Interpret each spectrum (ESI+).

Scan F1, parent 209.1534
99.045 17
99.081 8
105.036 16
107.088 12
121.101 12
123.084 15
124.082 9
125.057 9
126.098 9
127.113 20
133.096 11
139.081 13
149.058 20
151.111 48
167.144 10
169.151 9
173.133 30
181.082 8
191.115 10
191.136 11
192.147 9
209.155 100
Tentative composition C13H21O2+. Elutes at 3.0 min.

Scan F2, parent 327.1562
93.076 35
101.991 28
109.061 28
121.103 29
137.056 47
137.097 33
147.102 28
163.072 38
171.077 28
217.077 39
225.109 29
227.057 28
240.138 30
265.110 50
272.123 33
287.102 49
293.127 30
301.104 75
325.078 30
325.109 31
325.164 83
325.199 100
Tentative composition C20H23O4+. This scan alone may not settle the call. Some main peaks are unassigned, so the spectrum may be mixed. Elutes at 3.0 min.

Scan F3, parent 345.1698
95.052 6
105.036 8
137.040 10
137.059 11 C8H9O2+
163.075 100 C10H11O2+ (C10H14O3 lost)
163.114 6
164.078 14
175.071 13
181.050 25 C9H9O4+ (C11H16O lost)
183.119 7
199.073 6
200.989 6
209.153 6 C13H21O2+ (C7H4O3 lost)
245.078 6
248.072 6
292.157 8
301.080 6
301.106 9 C17H17O5+ (C3H8 lost)
312.086 6
319.107 32
327.181 12
343.126 9
Ion C20H25O5+, likely [M+H]+ of C20H24O5; structure open. Estimated probability 0.78. Elutes at 3.0 min.

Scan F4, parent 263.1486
97.102 7 C7H13+ (C5H10O6 lost)
125.096 14 C8H13O+ (C4H10O5 lost)
171.104 8
189.110 37 C9H17O4+ (C3H6O2 lost)
227.127 82 C12H19O4+ (2 H2O lost)
228.130 9
245.138 100 C12H21O5+ (H2O lost)
246.141 9
Tentatively the lipid MG 9:1;O2 (C12H22O6, [M+H]+). Estimated probability 0.51. Elutes at 3.0 min.

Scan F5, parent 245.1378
97.074 2
97.101 3 C7H13+ (C5H8O5 lost)
98.107 1
117.077 1
123.072 1
125.095 7 C8H13O+ (C4H8O4 lost)
126.102 2
151.071 1
159.063 2
171.077 1
171.099 6
183.118 1
189.113 20 C9H17O4+ (C3H4O lost)
197.123 1
198.195 1
199.190 2
208.088 2
209.070 1
227.126 16 C12H19O4+ (H2O lost)
228.112 3
229.138 2
245.137 100 C12H21O5+ precursor
Ion formula C12H21O5+; adduct and structure open. This scan alone may not settle the call. Estimated probability 0.97. Elutes at 3.0 min.

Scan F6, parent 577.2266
178.988 3
181.047 3 C7H10NaO4+
233.073 6
251.104 3
261.103 10
265.142 9
266.133 4
267.153 11
285.128 3
295.144 3
307.156 5 C17H23O5+
321.142 3
322.130 3
337.063 6
337.102 29 C18H18NaO5+
338.088 4
338.119 6
365.137 14 C20H22NaO5+
365.198 4 C20H29O6+
366.098 4
366.134 3
577.228 100
Ion C27H38NaO12+, likely [M+Na]+ of C27H38O12; structure open. This ion alone may not settle the call. Estimated probability 0.80. Elutes at 3.0 min.

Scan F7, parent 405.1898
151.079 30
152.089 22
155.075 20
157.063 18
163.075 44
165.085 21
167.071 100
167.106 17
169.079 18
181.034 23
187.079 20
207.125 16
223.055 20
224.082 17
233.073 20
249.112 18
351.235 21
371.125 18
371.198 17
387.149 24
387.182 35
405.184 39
Ion formula C22H29O7+; adduct and structure open. This scan alone may not settle the call. Elutes at 3.0 min.

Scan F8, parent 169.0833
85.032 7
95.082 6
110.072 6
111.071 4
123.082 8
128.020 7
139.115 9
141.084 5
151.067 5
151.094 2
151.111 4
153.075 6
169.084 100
Tentative composition C7H14NaO3+. This scan alone may not settle the call. Elutes at 3.0 min.

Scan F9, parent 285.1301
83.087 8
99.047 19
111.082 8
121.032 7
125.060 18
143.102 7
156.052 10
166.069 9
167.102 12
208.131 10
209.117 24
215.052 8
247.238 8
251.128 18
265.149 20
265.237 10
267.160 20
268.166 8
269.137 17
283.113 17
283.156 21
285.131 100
Tentative composition C12H22NaO6+. This ion alone may not settle the call. Elutes at 3.1 min.

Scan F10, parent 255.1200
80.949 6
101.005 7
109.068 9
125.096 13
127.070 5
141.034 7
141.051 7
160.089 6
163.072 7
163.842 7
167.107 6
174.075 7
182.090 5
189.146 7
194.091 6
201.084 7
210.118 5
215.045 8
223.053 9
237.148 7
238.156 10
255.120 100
Ion formula C11H20NaO5+; adduct and structure open. This ion alone may not settle the call. Elutes at 3.1 min.

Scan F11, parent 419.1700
167.073 59
173.044 34 C7H9O5+
173.065 39
174.068 25
190.064 32
205.079 66
217.088 66 C13H13O3+
223.100 33
233.077 91
235.085 30
247.093 33
251.090 24 C13H15O5+ (C9H12O3 lost)
265.109 100 C14H17O5+ (C8H10O3 lost)
266.111 37
276.083 17
291.095 20
315.084 27 C17H15O6+ (C5H12O2 lost)
330.113 39
331.106 24
383.126 19
383.156 26
401.160 59 C22H25O7+ (H2O lost)
Tentatively syringaresinol, COc1cc(C2OCC3C(c4cc(OC)c(O)c(OC)c4)OCC23)cc(OC)c1O (C22H26O8, [M+H]+). Likely class: Furanoid lignans. Estimated probability 0.62. Elutes at 3.1 min.
Ranked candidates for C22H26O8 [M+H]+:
62% syringaresinol, COc1cc(C2OCC3C(c4cc(OC)c(O)c(OC)c4)OCC23)cc(OC)c1O
38% something else

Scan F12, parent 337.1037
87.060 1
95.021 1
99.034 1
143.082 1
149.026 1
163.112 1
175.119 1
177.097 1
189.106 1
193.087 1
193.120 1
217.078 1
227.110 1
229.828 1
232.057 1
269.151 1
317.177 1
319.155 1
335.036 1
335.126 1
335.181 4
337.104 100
Tentative composition C18H18NaO5+. This scan alone may not settle the call. Elutes at 3.1 min.

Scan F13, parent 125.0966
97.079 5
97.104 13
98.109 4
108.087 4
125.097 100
Tentative composition C8H13O+. This scan alone may not settle the call. Elutes at 3.1 min.

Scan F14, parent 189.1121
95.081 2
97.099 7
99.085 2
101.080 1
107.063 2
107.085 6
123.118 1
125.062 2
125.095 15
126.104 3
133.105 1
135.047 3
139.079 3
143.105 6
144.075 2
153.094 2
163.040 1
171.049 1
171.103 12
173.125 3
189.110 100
Neutral losses: H2O to 171.103, CH2O2 + H2O to 125.095. By mass alone: 123.118 C9H15+. Elutes at 3.1 min.

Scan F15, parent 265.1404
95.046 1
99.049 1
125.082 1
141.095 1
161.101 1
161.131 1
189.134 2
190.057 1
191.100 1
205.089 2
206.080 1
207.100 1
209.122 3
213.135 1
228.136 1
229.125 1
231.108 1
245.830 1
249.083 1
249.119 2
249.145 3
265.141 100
Tentative composition C15H21O4+. This scan alone may not settle the call. Elutes at 3.1 min.

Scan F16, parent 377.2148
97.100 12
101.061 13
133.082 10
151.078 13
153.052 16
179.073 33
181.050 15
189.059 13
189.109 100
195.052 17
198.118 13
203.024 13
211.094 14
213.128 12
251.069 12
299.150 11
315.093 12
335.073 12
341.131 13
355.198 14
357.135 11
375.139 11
Ion formula C18H33O8+; adduct and structure open. This scan alone may not settle the call. Some main peaks are unassigned, so the spectrum may be mixed. Elutes at 3.1 min.

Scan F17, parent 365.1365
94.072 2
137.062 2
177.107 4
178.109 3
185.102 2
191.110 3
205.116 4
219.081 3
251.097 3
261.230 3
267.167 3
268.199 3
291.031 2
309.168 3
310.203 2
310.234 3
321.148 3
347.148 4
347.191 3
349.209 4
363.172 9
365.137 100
Ion formula C20H22NaO5+; adduct and structure open. This ion alone may not settle the call. Elutes at 3.1 min.

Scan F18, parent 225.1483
99.043 4 C5H7O2+ (C8H14O lost)
109.091 5
167.110 4
189.125 4
207.059 5
207.139 100 C13H19O2+ (H2O lost)
208.140 7
209.157 5
225.151 69 C13H21O3+ precursor
Ion C13H21O3+, likely [M+H]+ of C13H20O3; structure open. Estimated probability 0.79. Elutes at 3.2 min.
Ranked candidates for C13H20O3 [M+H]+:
8% CC12CCC3(OCCO3)C1(C)CCCC2=O
6% C=CCC1CCC2(C)C(=O)CCC2(OC)O1
5% 11-methyl-1,4-dioxadispiro[4.0.56.35]tetradecan-7-one, CC1CCCC(=O)C12CCCC21OCCO1
3% CC(O)C1C=C2C(C)(C)CC(=O)CC2(C)O1
78% something else

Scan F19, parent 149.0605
105.034 19 C7H5O+ (C2H4O lost)
131.590 2
149.061 100 C9H9O2+ precursor
Ion formula C9H9O2+; adduct and structure open. This scan alone may not settle the call. Estimated probability 0.94. Elutes at 3.2 min.
Ranked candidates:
19% Cinnamic acid, O=C(O)C=Cc1ccccc1 as [M+H]+
7% Vinyl benzoate, C=COC(=O)c1ccccc1 as [M+H]+
4% 2-Hydroxyethyl benzoate, O=C(OCCO)c1ccccc1 as [M+H-H2O]+
3% 2-phenyl-1,3-dioxolan-2-ol, OC1(c2ccccc2)OCCO1 as [M+H-H2O]+
67% something else

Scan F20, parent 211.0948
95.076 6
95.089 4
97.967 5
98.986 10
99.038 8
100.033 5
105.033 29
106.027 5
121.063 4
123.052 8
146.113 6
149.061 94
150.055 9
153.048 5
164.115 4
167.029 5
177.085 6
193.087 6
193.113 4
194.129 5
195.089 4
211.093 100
Ranked ion formulas (unconfirmed): C11H15O4+ (34% of fragment height). The first would be C11H14O4 as [M+H]+. Under C11H15O4+: peaks explained: 193.087 C11H13O3+, 149.061 C9H9O2+, 105.033 C7H5O+. Elutes at 3.2 min.

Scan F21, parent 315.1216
105.032 12 C7H5O+
149.059 100 C9H9O2+ (C9H10O3 lost)
150.067 13
199.079 5
281.105 6
Ion C18H19O5+, likely [M+H]+ of C18H18O5; structure open. This scan alone may not settle the call. Estimated probability 0.78. Elutes at 3.2 min.

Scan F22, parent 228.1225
105.032 50 C7H5O+ benzoyl
106.038 8
149.058 98
150.061 12
151.117 6
163.029 6
178.998 11
197.024 7
207.047 5
209.160 8
211.097 100 C11H15O4+ (NH3 lost)
212.100 9
215.017 16
[M+NH4]+ of C11H14O4, probably 2-(2-Hydroxyethoxy)ethyl benzoate, O=C(OCCOCCO)c1ccccc1. Likely class: Benzene and substituted derivatives. This scan alone may not settle the call. Estimated probability 0.71. Elutes at 3.3 min.
Ranked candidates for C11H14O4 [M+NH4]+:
71% 2-(2-Hydroxyethoxy)ethyl benzoate, O=C(OCCOCCO)c1ccccc1
29% something else

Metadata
Sample origin: Homo sapiens
Acquired on: maXis
Study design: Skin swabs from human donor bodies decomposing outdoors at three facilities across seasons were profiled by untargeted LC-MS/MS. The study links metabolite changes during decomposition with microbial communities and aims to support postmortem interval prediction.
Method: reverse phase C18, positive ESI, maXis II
Treatment: decomposition of donor body outdoors
Clinical group: deceased
Material: skin swab
Extract: 80% methanol
Project: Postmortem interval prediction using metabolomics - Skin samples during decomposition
